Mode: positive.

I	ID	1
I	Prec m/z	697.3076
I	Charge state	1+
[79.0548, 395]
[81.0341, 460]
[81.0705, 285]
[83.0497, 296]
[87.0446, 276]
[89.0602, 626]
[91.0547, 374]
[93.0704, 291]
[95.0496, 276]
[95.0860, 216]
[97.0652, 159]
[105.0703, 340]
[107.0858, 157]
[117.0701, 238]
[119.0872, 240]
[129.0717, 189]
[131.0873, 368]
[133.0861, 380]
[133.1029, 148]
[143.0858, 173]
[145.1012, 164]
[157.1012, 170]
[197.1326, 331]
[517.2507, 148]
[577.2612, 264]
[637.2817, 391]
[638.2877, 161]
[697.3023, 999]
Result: Fragments with one fitting formula: 157.1012 C12H13+, 145.1012 C11H13+, 143.0858 C11H11+, 117.0701 C9H9+, 107.0858 C8H11+, 105.0703 C8H9+, 95.0860 C7H11+, 93.0704 C7H9+, 91.0547 C7H7+, 89.0602 C4H9O2+, 87.0446 C4H7O2+, 83.0497 C5H7O+, 81.0705 C6H9+, 81.0341 C5H5O+, 79.0548 C6H7+. Often a marker: 91.0547 (benzyl or tropylium), 89.0602 (polyethylene glycol unit); isomers are possible. Eluted at 4.7 min.

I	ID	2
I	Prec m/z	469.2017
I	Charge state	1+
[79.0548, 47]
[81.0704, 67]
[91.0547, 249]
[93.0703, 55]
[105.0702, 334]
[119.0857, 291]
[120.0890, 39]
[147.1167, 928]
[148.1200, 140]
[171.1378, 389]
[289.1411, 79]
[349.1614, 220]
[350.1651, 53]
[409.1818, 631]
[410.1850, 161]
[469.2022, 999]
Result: C21H34NaO10+; most likely C21H34O10 as [M+Na]+. No structure assigned. This ion alone may not settle the call. Confidence 0.79. Eluted at 4.6 min.
Annotated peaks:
469.2022 = C21H34NaO10+ (precursor)
409.1818 = C19H30NaO8+
349.1614 = C17H26NaO6+
289.1411 = C15H22NaO4+
171.1378 = C10H19O2+
147.1167 = C11H15+
119.0857 = C9H11+
105.0702 = C8H9+
93.0703 = C7H9+
91.0547 = C7H7+
81.0704 = C6H9+
79.0548 = C6H7+

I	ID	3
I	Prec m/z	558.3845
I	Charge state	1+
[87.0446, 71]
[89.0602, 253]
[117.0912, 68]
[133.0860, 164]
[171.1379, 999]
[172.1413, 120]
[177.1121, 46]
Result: [M+NH4]+ of C26H52O11; best candidate, uncertain: CCCCCCCC(=O)OCCOCCOCCOCCOCCOCCOCCOCCOCCO. Confidence 0.58. Eluted at 4.6 min.
Chance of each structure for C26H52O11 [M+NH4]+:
0.58 CCCCCCCC(=O)OCCOCCOCCOCCOCCOCCOCCOCCOCCO
0.04 CCCCC(CC)C(=O)OCCOCCOCCOCCOCCOCCOCCOCCOCCO
0.38 something else
Annotated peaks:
171.1379 = C10H19O2+
117.0912 = C6H13O2+
89.0602 = C4H9O2+
87.0446 = C4H7O2+

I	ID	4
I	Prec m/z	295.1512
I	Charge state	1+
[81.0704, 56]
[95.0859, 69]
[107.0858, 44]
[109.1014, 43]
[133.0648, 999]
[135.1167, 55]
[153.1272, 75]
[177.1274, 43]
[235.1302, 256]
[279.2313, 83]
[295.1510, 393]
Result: Ranked ion formulas (unconfirmed): C14H22F3O3+ 0.13. Mass differences fit C2H4O2 to 235.1302. Fragments with one fitting formula: 135.1167 C10H15+, 95.0859 C7H11+, 81.0704 C6H9+. Eluted at 4.5 min.

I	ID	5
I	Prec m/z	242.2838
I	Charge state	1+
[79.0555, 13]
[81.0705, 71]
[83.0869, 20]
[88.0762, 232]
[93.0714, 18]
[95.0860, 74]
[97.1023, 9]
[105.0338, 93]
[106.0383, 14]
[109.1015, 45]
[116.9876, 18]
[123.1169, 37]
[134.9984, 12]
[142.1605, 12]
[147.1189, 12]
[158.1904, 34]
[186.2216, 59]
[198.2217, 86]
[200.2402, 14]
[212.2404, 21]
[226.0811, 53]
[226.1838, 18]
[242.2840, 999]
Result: Ion formula probably C16H36N+. Eluted at 4.5 min.

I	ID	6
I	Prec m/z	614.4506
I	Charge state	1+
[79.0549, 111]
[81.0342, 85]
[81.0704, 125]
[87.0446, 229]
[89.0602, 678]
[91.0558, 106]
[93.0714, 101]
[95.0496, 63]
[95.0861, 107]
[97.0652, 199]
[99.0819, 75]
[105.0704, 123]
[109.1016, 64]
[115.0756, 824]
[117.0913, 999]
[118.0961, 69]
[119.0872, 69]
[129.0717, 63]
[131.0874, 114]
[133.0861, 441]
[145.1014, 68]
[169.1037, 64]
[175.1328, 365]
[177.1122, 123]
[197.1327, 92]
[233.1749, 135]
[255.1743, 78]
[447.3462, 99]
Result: Fragments with one fitting formula: 145.1014 C11H13+, 109.1016 C8H13+, 105.0704 C8H9+, 95.0861 C7H11+, 89.0602 C4H9O2+, 87.0446 C4H7O2+, 81.0704 C6H9+, 81.0342 C5H5O+, 79.0549 C6H7+. Often a marker: 89.0602 (polyethylene glycol unit); isomers are possible. Eluted at 4.7 min.

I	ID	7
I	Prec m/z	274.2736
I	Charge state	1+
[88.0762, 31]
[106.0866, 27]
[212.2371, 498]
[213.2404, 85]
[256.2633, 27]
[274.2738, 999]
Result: Tentatively Lauryldiethanolamine, CCCCCCCCCCCCN(CCO)CCO or a related isomer (C16H35NO2, [M+H]+). Confidence 0.69. Eluted at 4.6 min.
Chance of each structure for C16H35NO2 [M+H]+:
0.69 Lauryldiethanolamine, CCCCCCCCCCCCN(CCO)CCO
0.31 something else
Annotated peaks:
274.2738 = C16H36NO2+ (precursor)
256.2633 = C16H34NO+
212.2371 = C14H30N+
106.0866 = C4H12NO2+
88.0762 = C4H10NO+

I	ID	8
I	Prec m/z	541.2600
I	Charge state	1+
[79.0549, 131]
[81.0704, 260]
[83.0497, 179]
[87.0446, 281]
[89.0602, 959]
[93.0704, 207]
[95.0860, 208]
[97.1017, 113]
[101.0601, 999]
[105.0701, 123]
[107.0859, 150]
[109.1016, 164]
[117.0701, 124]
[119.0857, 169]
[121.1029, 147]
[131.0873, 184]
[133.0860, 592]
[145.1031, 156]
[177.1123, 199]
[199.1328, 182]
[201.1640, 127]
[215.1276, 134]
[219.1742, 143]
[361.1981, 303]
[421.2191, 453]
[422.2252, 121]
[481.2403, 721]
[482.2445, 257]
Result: Mass differences fit C2H4O2 to 481.2403, C6H12O6 to 361.1981. Fragments with one fitting formula: 119.0857 C9H11+, 117.0701 C9H9+, 109.1016 C8H13+, 107.0859 C8H11+, 105.0701 C8H9+, 97.1017 C7H13+, 95.0860 C7H11+, 93.0704 C7H9+, 89.0602 C4H9O2+, 87.0446 C4H7O2+, 83.0497 C5H7O+, 81.0704 C6H9+, 79.0549 C6H7+. Often a marker: 89.0602 (polyethylene glycol unit); isomers are possible. Eluted at 4.8 min.

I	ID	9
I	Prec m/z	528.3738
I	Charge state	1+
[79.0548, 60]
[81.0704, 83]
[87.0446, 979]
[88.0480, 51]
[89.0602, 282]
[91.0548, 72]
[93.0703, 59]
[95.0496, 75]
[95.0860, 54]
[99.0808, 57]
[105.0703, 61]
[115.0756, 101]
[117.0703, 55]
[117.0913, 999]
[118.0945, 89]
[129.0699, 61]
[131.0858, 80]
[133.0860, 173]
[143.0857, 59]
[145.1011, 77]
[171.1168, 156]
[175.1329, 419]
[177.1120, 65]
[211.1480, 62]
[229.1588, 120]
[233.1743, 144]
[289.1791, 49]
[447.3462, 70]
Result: Ranked ion formulas (unconfirmed): C25H54NO10+ 0.23. Fragments with one fitting formula: 171.1168 C13H15+, 145.1011 C11H13+, 143.0857 C11H11+, 131.0858 C10H11+, 129.0699 C10H9+, 117.0703 C9H9+, 105.0703 C8H9+, 95.0860 C7H11+, 93.0703 C7H9+, 91.0548 C7H7+, 89.0602 C4H9O2+, 87.0446 C4H7O2+, 81.0704 C6H9+, 79.0548 C6H7+. Often a marker: 89.0602 (polyethylene glycol unit); isomers are possible. Eluted at 4.6 min.

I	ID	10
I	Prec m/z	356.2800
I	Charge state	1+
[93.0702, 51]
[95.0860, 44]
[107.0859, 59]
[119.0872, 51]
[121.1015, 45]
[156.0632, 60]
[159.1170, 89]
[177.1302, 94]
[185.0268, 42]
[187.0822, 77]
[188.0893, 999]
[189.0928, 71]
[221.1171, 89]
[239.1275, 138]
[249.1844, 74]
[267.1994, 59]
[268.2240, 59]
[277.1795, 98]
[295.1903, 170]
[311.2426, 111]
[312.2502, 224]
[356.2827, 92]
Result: C18H39NNaO4+; most likely C18H39NO4 as [M+Na]+. No structure assigned. This ion alone may not settle the call. Confidence 0.75. Eluted at 4.6 min.
Annotated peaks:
312.2502 = C16H35NNaO3+
268.2240 = C14H31NNaO2+
188.0893 = C6H15NNaO4+
159.1170 = C12H15+
156.0632 = C5H11NNaO3+
121.1015 = C9H13+
107.0859 = C8H11+
95.0860 = C7H11+
93.0702 = C7H9+

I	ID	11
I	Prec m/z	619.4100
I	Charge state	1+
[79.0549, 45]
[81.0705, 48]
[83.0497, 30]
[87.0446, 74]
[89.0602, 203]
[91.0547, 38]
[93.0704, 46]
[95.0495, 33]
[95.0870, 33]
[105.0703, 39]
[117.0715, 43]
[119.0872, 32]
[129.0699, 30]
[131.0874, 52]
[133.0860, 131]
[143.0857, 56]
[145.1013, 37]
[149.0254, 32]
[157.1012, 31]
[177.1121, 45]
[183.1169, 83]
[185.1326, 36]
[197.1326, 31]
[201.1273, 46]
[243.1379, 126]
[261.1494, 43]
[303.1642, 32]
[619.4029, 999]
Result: Fragments with one fitting formula: 157.1012 C12H13+, 145.1013 C11H13+, 143.0857 C11H11+, 129.0699 C10H9+, 105.0703 C8H9+, 93.0704 C7H9+, 91.0547 C7H7+, 89.0602 C4H9O2+, 87.0446 C4H7O2+, 83.0497 C5H7O+, 81.0705 C6H9+, 79.0549 C6H7+. Often a marker: 91.0547 (benzyl or tropylium), 89.0602 (polyethylene glycol unit); isomers are possible. Eluted at 4.7 min.

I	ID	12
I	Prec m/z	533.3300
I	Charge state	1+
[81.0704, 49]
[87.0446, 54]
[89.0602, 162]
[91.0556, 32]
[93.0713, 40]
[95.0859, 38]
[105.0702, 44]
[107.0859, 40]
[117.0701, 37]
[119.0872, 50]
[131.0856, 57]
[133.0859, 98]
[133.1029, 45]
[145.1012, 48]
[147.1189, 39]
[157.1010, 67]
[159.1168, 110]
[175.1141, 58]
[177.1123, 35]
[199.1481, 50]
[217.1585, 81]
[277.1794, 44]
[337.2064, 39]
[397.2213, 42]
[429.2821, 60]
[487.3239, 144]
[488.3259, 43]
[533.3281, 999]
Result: Mass differences fit CH2O2 to 487.3239. Fragments with one fitting formula: 159.1168 C12H15+, 157.1010 C12H13+, 145.1012 C11H13+, 131.0856 C10H11+, 117.0701 C9H9+, 107.0859 C8H11+, 105.0702 C8H9+, 95.0859 C7H11+, 89.0602 C4H9O2+, 87.0446 C4H7O2+, 81.0704 C6H9+. Often a marker: 89.0602 (polyethylene glycol unit); isomers are possible. Eluted at 4.6 min.

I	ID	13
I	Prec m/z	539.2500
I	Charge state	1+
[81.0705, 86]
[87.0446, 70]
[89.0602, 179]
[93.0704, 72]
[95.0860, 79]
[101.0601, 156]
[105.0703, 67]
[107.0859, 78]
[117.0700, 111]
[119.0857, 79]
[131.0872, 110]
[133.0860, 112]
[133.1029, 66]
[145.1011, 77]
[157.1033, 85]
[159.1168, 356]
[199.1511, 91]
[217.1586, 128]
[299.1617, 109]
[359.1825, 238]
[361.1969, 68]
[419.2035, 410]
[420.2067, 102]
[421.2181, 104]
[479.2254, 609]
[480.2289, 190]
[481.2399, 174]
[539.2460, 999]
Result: C25H40NaO11+; most likely C25H40O11 as [M+Na]+. No structure assigned. This ion alone may not settle the call. Confidence 0.86. Eluted at 4.7 min.
Annotated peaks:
539.2460 = C25H40NaO11+ (precursor)
481.2399 = C23H38NaO9+
479.2254 = C23H36NaO9+
421.2181 = C21H34NaO7+
419.2035 = C21H32NaO7+
361.1969 = C19H30NaO5+
359.1825 = C19H28NaO5+
299.1617 = C17H24NaO3+
217.1586 = C15H21O+
159.1168 = C12H15+
145.1011 = C11H13+
119.0857 = C9H11+
117.0700 = C9H9+
107.0859 = C8H11+
105.0703 = C8H9+
101.0601 = C5H9O2+
95.0860 = C7H11+
93.0704 = C7H9+
89.0602 = C4H9O2+
87.0446 = C4H7O2+
81.0705 = C6H9+

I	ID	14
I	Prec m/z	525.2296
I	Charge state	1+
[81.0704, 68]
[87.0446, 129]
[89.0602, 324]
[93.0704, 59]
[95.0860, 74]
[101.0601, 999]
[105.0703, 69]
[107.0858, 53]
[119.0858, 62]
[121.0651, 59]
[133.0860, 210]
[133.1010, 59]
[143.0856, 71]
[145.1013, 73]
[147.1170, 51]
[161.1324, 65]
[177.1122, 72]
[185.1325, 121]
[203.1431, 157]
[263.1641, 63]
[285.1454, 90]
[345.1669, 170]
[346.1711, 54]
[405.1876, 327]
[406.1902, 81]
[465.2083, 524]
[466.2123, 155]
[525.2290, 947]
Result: C24H38NaO11+; most likely C24H38O11 as [M+Na]+. No structure assigned. A better scan would help confirm this. Confidence 0.71. Eluted at 4.7 min.
Annotated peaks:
525.2290 = C24H38NaO11+ (precursor)
465.2083 = C22H34NaO9+
405.1876 = C20H30NaO7+
345.1669 = C18H26NaO5+
285.1454 = C16H22NaO3+
263.1641 = C16H23O3+
203.1431 = C14H19O+
185.1325 = C14H17+
161.1324 = C12H17+
147.1170 = C11H15+
145.1013 = C11H13+
143.0856 = C11H11+
121.0651 = C8H9O+
119.0858 = C9H11+
107.0858 = C8H11+
105.0703 = C8H9+
101.0601 = C5H9O2+
95.0860 = C7H11+
93.0704 = C7H9+
89.0602 = C4H9O2+
87.0446 = C4H7O2+
81.0704 = C6H9+

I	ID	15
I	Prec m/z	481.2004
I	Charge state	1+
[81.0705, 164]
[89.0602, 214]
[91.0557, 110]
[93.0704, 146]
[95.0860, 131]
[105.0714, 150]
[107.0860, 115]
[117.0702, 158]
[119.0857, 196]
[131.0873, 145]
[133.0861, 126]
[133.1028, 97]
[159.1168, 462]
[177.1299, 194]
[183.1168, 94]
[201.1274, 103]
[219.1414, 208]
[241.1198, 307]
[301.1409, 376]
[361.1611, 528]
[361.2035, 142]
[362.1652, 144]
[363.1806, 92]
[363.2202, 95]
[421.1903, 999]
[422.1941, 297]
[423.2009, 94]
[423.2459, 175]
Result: Fragments with one fitting formula: 159.1168 C12H15+, 119.0857 C9H11+, 117.0702 C9H9+, 107.0860 C8H11+, 95.0860 C7H11+, 93.0704 C7H9+, 89.0602 C4H9O2+, 81.0705 C6H9+. Often a marker: 89.0602 (polyethylene glycol unit); isomers are possible. Eluted at 4.7 min.

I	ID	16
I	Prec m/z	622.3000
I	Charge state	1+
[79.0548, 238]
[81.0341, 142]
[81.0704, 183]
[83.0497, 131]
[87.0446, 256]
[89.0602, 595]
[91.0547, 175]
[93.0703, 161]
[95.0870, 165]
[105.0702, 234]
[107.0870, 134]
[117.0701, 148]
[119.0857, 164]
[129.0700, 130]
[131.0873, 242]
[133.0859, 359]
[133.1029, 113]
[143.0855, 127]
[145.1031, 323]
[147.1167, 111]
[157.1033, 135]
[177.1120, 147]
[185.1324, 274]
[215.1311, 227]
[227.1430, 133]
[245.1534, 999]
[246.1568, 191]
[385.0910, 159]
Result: Fragments with one fitting formula: 147.1167 C11H15+, 143.0855 C11H11+, 129.0700 C10H9+, 119.0857 C9H11+, 117.0701 C9H9+, 105.0702 C8H9+, 93.0703 C7H9+, 91.0547 C7H7+, 89.0602 C4H9O2+, 87.0446 C4H7O2+, 83.0497 C5H7O+, 81.0704 C6H9+, 81.0341 C5H5O+, 79.0548 C6H7+. Often a marker: 91.0547 (benzyl or tropylium), 89.0602 (polyethylene glycol unit); isomers are possible. Eluted at 4.5 min.

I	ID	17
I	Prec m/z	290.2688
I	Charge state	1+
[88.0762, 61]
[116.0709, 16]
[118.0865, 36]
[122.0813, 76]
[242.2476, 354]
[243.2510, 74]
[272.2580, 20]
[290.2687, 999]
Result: C16H36NO3+; most likely C16H35NO3 as [M+H]+. No structure assigned. Likely class: Organonitrogen compounds. Confidence 0.79. Eluted at 4.7 min.
Chance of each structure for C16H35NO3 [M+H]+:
0.46 N,N-bis(2-hydroxyethyl)dodecan-1-amine oxide, CCCCCCCCCCCC[N+]([O-])(CCO)CCO
0.54 something else
Annotated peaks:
290.2687 = C16H36NO3+ (precursor)
272.2580 = C16H34NO2+
242.2476 = C15H32NO+
122.0813 = C4H12NO3+
118.0865 = C5H12NO2+
116.0709 = C5H10NO2+
88.0762 = C4H10NO+

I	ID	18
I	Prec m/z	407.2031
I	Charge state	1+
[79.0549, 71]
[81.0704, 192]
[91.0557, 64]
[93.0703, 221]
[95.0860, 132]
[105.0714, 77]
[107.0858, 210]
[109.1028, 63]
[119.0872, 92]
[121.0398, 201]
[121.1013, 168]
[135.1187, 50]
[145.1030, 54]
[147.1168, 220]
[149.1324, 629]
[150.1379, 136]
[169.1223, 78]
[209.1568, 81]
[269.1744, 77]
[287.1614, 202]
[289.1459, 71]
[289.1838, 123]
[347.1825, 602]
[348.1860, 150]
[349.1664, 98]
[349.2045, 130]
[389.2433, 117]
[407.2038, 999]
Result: C20H32NaO7+; most likely C20H32O7 as [M+Na]+. No structure assigned. This ion alone may not settle the call. Confidence 0.86. Eluted at 4.8 min.
Annotated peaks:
407.2038 = C20H32NaO7+ (precursor)
347.1825 = C18H28NaO5+
289.1459 = C17H21O4+
287.1614 = C16H24NaO3+
169.1223 = C10H17O2+
149.1324 = C11H17+
147.1168 = C11H15+
121.1013 = C9H13+
107.0858 = C8H11+
95.0860 = C7H11+
93.0703 = C7H9+
81.0704 = C6H9+
79.0549 = C6H7+

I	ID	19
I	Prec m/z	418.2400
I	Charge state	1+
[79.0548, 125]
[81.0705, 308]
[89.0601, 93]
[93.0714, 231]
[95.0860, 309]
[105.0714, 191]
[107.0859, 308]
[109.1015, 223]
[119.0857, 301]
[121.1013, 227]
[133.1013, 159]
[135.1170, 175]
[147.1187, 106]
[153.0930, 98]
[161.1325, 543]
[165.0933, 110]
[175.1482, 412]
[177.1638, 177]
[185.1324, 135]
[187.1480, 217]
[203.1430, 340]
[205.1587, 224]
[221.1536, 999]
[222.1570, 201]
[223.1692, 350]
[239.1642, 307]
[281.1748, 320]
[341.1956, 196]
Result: Fragments with one fitting formula: 161.1325 C12H17+, 135.1170 C10H15+, 121.1013 C9H13+, 119.0857 C9H11+, 109.1015 C8H13+, 107.0859 C8H11+, 95.0860 C7H11+, 89.0601 C4H9O2+, 81.0705 C6H9+, 79.0548 C6H7+. Eluted at 4.7 min.

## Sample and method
Sample origin: Homo sapiens
Mass spectrometer: Q Exactive
Preparation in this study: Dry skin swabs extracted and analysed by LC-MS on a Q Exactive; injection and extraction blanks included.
Run details: material: skin swab, left hip (dry swab); time: 0 days since placement; clinical group: pre rupture
Data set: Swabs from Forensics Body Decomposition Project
Tags: Corpse, Swab, Decomposition
